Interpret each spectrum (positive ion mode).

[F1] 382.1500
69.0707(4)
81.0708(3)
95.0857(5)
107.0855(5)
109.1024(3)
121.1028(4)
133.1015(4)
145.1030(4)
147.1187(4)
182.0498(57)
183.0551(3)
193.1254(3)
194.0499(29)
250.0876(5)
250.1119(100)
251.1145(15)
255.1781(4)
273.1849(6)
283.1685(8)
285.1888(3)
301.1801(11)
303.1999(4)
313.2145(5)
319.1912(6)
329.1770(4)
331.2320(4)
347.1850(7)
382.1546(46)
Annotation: Ion formula probably C18H24NO8+. This spectrum alone may not be enough to confirm it. Much of the strong signal is not assigned to this ion. Retention time: 225 s.

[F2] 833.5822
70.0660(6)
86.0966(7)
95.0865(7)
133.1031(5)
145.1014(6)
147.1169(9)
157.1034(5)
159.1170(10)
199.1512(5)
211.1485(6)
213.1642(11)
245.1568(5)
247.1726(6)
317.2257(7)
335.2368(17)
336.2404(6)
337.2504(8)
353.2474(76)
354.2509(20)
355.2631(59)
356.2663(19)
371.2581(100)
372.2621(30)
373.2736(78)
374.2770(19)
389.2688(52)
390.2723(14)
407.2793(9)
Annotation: Small ions: 159.1170 C12H15+, 147.1169 C11H15+, 145.1014 C11H13+, 95.0865 C7H11+, 86.0966 C5H12N+, 70.0660 C4H8N+. Retention time: 226 s.

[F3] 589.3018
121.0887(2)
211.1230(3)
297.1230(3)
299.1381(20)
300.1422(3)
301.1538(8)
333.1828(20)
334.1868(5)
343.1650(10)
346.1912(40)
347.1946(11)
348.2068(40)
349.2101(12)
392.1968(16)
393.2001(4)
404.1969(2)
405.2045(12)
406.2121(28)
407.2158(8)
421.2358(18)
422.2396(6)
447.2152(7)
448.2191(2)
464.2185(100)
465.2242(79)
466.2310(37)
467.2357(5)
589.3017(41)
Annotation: Likely formula C33H40N4O6 ([M+H]+, ion C33H41N4O6+). Estimated probability 0.83. Retention time: 226 s.
Peaks: 589.3017 = precursor; 466.2310 = C26H32N3O5+; 465.2242 = C28H33O6+; 464.2185 = C26H30N3O5+; 447.2152 = C28H31O5+; 406.2121 = C24H28N3O3+; 392.1968 = C23H26N3O3+; 348.2068 = C22H26N3O+; 346.1912 = C22H24N3O+; 343.1650 = C19H23N2O4+; 301.1538 = C17H21N2O3+; 299.1381 = C17H19N2O3+
Candidates for C33H40N4O6 [M+H]+, with the chance of each: CC=C1C(=CC2=NC(=Cc3[nH]c(CC4NC(=O)C(CC)=C4C)c(C)c3CCC(=O)O)C(CCC(=O)O)=C2C)NC(=O)C1C (in silico): 10%; not listed: 90%

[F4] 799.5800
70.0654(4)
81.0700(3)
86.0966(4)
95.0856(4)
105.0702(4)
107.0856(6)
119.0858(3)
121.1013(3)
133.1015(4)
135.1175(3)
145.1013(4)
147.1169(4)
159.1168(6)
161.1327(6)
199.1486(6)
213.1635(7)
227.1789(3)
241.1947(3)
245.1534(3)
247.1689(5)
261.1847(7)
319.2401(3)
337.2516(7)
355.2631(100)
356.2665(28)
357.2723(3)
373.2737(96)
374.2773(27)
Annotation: Small ions: 161.1327 C12H17+, 159.1168 C12H15+, 107.0856 C8H11+. Retention time: 226 s.

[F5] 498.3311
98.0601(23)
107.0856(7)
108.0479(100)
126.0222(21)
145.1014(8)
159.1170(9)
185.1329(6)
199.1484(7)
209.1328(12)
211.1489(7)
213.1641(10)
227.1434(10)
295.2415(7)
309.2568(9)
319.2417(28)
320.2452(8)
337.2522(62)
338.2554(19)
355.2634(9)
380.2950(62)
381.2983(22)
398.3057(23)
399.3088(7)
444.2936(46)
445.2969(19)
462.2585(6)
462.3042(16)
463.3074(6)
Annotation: Small ions: 159.1170 C12H15+, 145.1014 C11H13+, 107.0856 C8H11+. Retention time: 228 s.

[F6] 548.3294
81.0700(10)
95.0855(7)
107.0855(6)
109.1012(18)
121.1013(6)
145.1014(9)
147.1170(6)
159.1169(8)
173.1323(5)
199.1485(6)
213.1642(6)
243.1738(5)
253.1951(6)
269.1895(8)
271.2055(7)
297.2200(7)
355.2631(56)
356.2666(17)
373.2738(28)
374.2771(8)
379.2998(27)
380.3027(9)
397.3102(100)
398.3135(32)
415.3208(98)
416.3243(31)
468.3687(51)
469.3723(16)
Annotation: Ion formula probably C27H50NO8S+. Retention time: 228 s.

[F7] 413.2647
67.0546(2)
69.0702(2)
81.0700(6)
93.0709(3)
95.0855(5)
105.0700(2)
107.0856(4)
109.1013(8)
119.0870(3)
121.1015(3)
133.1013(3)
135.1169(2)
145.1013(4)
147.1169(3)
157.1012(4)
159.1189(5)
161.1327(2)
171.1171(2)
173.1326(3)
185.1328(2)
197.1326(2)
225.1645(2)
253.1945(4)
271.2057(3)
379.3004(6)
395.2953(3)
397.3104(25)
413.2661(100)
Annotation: Likely formula C24H38O4 ([M+Na]+, ion C24H38NaO4+). Estimated probability 0.84. Retention time: 229 s.
Peaks: 413.2661 = precursor; 271.2057 = C19H27O+; 225.1645 = C17H21+; 197.1326 = C15H17+; 185.1328 = C14H17+; 173.1326 = C13H17+; 171.1171 = C13H15+; 161.1327 = C12H17+; 157.1012 = C12H13+; 147.1169 = C11H15+; 145.1013 = C11H13+; 135.1169 = C10H15+; 133.1013 = C10H13+; 121.1015 = C9H13+; 109.1013 = C8H13+; 107.0856 = C8H11+; 105.0700 = C8H9+; 95.0855 = C7H11+; 93.0709 = C7H9+; 81.0700 = C6H9+; 69.0702 = C5H9+; 67.0546 = C5H7+
Candidates for C24H38O4 [M+Na]+, with the chance of each: Apocholic acid, CC(CCC(=O)O)C1CCC2=C3CCC4CC(O)CCC4(C)C3CC(O)C21C: 18%; CC(CCC(=O)O)C1CCC2C3CC(=O)C4CC(O)CCC4(C)C3CCC12C: 10%; 3a,7k-chenodeoxy-cholic-acid, CC(CCC(=O)O)C1CCC2C3C(=O)CC4CC(O)CCC4(C)C3CCC12C: 8%; 3beta-Hydroxy-11-oxo-5beta-cholan-24-oic Acid, CC(CCC(=O)O)C1CCC2C3CCC4CC(O)CCC4(C)C3C(=O)CC12C: 3%; not listed: 61%

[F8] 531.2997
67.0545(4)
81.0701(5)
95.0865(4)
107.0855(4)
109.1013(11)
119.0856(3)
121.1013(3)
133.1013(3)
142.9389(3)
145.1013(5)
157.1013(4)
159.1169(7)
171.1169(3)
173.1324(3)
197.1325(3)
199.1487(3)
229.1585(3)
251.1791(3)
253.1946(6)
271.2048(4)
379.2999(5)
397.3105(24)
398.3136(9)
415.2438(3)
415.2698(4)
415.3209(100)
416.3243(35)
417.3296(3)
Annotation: Likely formula C27H46O8S ([M+H]+, ion C27H47O8S+). Retention time: 229 s.

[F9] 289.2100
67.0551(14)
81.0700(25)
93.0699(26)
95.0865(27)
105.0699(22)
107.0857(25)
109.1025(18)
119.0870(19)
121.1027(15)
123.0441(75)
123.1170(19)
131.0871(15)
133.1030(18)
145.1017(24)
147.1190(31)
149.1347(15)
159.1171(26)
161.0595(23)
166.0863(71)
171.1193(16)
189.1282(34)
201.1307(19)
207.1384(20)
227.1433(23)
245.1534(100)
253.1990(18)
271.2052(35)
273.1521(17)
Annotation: Small ions: 81.0700 C6H9+, 67.0551 C5H7+. Retention time: 229 s.

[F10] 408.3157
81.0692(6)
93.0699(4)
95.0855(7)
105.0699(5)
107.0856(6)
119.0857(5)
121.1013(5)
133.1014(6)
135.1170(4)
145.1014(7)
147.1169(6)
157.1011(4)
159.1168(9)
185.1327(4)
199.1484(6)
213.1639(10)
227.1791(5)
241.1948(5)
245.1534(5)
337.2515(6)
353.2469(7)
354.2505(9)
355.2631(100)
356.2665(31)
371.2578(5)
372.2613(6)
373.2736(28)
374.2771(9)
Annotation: Small ions: 159.1168 C12H15+, 147.1169 C11H15+, 145.1014 C11H13+, 133.1014 C10H13+, 119.0857 C9H11+, 107.0856 C8H11+, 105.0699 C8H9+, 95.0855 C7H11+. Retention time: 230 s.

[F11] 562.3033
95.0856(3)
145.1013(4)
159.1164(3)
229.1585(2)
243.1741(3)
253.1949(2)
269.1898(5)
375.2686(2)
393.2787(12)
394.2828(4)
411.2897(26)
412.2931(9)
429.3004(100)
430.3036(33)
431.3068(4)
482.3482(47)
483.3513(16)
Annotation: Ion formula probably C27H48NO9S+. Estimated probability 0.81. Retention time: 230 s.
Peaks: 482.3482 = C27H48NO6+ (SO3 lost); 429.3004 = C24H45O4S+; 269.1898 = C19H25O+

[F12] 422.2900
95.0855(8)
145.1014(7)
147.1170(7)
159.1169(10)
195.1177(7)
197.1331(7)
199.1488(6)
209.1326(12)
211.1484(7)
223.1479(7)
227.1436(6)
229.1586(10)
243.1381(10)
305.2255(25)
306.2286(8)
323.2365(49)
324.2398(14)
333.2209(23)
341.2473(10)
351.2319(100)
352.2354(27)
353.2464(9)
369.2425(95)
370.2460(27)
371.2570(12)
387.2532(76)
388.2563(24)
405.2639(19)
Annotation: [M+NH4]+ of C24H36O5; a weak lead is 3a-7,12-diketo-cholanic-acid, CC(CCC(=O)O)C1CCC2C3C(=O)CC4CC(O)CCC4(C)C3CC(=O)C12C or something close to it. Estimated probability 0.66. Retention time: 231 s.
Peaks: 405.2639 = C24H37O5+ (NH3 lost); 387.2532 = C24H35O4+ (H2O + NH3 lost); 369.2425 = C24H33O3+ (2 H2O + NH3 lost); 351.2319 = C24H31O2+ (H9NO3 lost); 341.2473 = C23H33O2+ (CH7NO3 lost); 333.2209 = C24H29O+ (H11NO4 lost); 323.2365 = C23H31O+ (CH9NO4 lost); 305.2255 = C23H29+; 229.1586 = C16H21O+; 227.1436 = C16H19O+; 223.1479 = C17H19+; 211.1484 = C16H19+; 209.1326 = C16H17+; 199.1488 = C15H19+; 197.1331 = C15H17+; 195.1177 = C15H15+; 159.1169 = C12H15+; 147.1170 = C11H15+; 145.1014 = C11H13+; 95.0855 = C7H11+
Candidates for C24H36O5 [M+NH4]+, with the chance of each: 3a-7,12-diketo-cholanic-acid, CC(CCC(=O)O)C1CCC2C3C(=O)CC4CC(O)CCC4(C)C3CC(=O)C12C: 34%; 3alpha-Hydroxy-1,7-dioxo-5beta-cholan-24-oic Acid, CC(CCC(=O)O)C1CCC2C3C(=O)CC4CC(O)CC(=O)C4(C)C3CCC12C: 5%; CC(CCC(=O)O)C1CCC2C3CC(=O)C4CC(=O)CCC4(C)C3CC(O)C12C: 3%; not listed: 58%

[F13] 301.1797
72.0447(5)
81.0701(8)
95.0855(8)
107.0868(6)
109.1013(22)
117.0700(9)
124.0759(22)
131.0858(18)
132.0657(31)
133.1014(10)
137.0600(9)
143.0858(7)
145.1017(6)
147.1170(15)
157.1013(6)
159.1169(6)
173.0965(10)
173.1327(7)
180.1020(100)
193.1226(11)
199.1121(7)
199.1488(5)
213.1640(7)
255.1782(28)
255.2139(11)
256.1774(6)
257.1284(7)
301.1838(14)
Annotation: Ion formula probably C19H25O3+. Another ion of the same compound would help confirm this. Much of the strong signal is not assigned to this ion. Retention time: 236 s.

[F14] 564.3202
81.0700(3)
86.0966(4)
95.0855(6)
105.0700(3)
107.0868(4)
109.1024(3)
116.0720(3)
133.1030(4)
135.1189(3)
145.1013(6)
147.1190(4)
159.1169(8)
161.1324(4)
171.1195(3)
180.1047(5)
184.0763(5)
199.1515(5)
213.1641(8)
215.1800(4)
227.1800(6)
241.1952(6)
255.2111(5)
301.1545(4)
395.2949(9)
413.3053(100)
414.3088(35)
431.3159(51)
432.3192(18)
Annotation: Likely formula C27H46O9S ([M+NH4]+, ion C27H50NO9S+). Retention time: 236 s.

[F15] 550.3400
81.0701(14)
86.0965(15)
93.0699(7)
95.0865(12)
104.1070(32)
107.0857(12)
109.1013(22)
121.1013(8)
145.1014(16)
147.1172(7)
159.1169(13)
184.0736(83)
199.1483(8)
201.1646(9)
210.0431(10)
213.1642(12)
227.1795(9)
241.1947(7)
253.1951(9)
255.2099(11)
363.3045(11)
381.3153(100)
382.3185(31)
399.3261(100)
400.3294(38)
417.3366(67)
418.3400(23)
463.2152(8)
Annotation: Small ions: 159.1169 C12H15+, 147.1172 C11H15+, 145.1014 C11H13+, 121.1013 C9H13+, 109.1013 C8H13+, 107.0857 C8H11+, 104.1070 C5H14NO+, 95.0865 C7H11+, 93.0699 C7H9+, 86.0965 C5H12N+, 81.0701 C6H9+. Commonly read as 104.1070 (choline), though other structures fit. Retention time: 236 s.

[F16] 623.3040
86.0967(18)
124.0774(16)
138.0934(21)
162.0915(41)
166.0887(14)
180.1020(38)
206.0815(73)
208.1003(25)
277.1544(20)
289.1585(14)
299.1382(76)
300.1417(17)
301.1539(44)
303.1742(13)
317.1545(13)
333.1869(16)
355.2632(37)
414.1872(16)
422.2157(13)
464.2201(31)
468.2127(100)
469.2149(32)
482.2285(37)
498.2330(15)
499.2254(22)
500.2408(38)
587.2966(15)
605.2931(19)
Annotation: Likely formula C33H42N4O8 ([M+H]+, ion C33H43N4O8+). Estimated probability 0.88. Retention time: 236 s.
Peaks: 605.2931 = C33H41N4O7+ (H2O lost); 499.2254 = C30H31N2O5+; 498.2330 = C27H34N2O7+•; 482.2285 = C26H32N3O6+; 468.2127 = C25H30N3O6+; 422.2157 = C22H32NO7+; 355.2632 = C24H35O2+; 333.1869 = C23H25O2+; 317.1545 = C22H21O2+; 303.1742 = C22H23O+; 301.1539 = C17H21N2O3+; 299.1382 = C17H19N2O3+; 289.1585 = C21H21O+; 277.1544 = C15H21N2O3+; 208.1003 = C14H12N2+•; 206.0815 = C11H12NO3+; 180.1020 = C10H14NO2+; 162.0915 = C10H12NO+; 86.0967 = C5H12N+

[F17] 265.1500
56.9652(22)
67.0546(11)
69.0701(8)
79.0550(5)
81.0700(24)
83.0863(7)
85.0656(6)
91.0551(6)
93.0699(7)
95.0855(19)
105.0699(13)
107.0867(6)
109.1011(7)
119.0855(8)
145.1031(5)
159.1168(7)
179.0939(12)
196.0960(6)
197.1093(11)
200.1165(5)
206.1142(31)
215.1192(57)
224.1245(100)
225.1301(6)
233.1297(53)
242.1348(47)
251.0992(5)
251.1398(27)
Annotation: Unknown. Retention time: 237 s.

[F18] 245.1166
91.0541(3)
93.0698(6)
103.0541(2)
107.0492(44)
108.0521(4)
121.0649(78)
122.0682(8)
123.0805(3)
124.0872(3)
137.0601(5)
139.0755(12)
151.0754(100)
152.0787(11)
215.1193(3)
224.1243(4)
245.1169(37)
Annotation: [M+H]+ of C15H16O3; probably Batatasin IV, COc1cc(O)cc(CCc2ccccc2O)c1 or a near isomer. Estimated probability 0.85. Retention time: 237 s.
Peaks: 245.1169 = precursor; 151.0754 = C9H11O2+ (C6H6O lost); 139.0755 = C8H11O2+; 137.0601 = C8H9O2+; 121.0649 = C8H9O+; 107.0492 = C7H7O+; 93.0698 = C7H9+
Candidates for C15H16O3 [M+H]+, with the chance of each: Batatasin IV, COc1cc(O)cc(CCc2ccccc2O)c1: 42%; COc1cc(O)cc(CCc2ccc(O)cc2)c1: 23%; batatasin III, COc1cc(O)cc(CCc2cccc(O)c2)c1: 9%; not listed: 26%

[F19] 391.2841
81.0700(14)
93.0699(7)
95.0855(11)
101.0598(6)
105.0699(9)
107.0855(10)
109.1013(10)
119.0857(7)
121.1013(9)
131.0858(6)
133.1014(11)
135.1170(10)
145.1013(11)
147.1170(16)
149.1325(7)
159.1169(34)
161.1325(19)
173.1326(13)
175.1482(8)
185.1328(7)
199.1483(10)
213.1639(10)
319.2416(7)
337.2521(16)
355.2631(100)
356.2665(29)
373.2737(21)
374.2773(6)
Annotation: [M+H-H2O]+ of C24H40O5; probably cholic acid, CC(CCC(=O)O)C1CCC2C3C(O)CC4CC(O)CCC4(C)C3CC(O)C12C or a near isomer. Estimated probability 0.74. Retention time: 237 s.
Peaks: 373.2737 = C24H37O3+ (H2O lost); 355.2631 = C24H35O2+ (2 H2O lost); 337.2521 = C24H33O+ (3 H2O lost); 319.2416 = C24H31+ (H8O4 lost); 213.1639 = C16H21+; 199.1483 = C15H19+; 185.1328 = C14H17+; 175.1482 = C13H19+; 173.1326 = C13H17+; 161.1325 = C12H17+; 159.1169 = C12H15+; 149.1325 = C11H17+; 147.1170 = C11H15+; 145.1013 = C11H13+; 135.1170 = C10H15+; 133.1014 = C10H13+; 131.0858 = C10H11+; 121.1013 = C9H13+; 119.0857 = C9H11+; 109.1013 = C8H13+; 107.0855 = C8H11+; 105.0699 = C8H9+; 101.0598 = C5H9O2+; 95.0855 = C7H11+; 93.0699 = C7H9+; 81.0700 = C6H9+
Candidates, with the chance of each: cholic acid, CC(CCC(=O)O)C1CCC2C3C(O)CC4CC(O)CCC4(C)C3CC(O)C12C as [M+H-H2O]+: 35%; CC(CCC(=O)O)C1CCC2C3CCC4CC(O)CCC4(C)C34OC4CC12C as [M+H]+: 4%; 3beta-Hydroxy-11-oxo-5beta-cholan-24-oic Acid, CC(CCC(=O)O)C1CCC2C3CCC4CC(O)CCC4(C)C3C(=O)CC12C as [M+H]+: 4%; CC(CCC(=O)O)C1CCC2C3C(O)CC4CC(O)CCC4(C)C3C(O)CC12C as [M+H-H2O]+: 4%; 3alpha,12alpha,15alpha-Trihydroxy-5beta-cholan-24-oic Acid, CC(CCC(=O)O)C1CC(O)C2C3CCC4CC(O)CCC4(C)C3CC(O)C12C as [M+H-H2O]+: 4%; not listed: 49%

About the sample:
Source: Mus musculus
Instrument: Q Exactive
Study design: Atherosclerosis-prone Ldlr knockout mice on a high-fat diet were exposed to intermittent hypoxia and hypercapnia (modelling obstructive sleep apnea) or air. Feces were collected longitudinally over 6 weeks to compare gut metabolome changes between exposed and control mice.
This injection: time: age 15 weeks; material: feces; treatment: air (control); medium: high-fat diet; method: RPLC positive mode Q Exactive; health: healthy; genotype: Ldlr knockout
Dataset: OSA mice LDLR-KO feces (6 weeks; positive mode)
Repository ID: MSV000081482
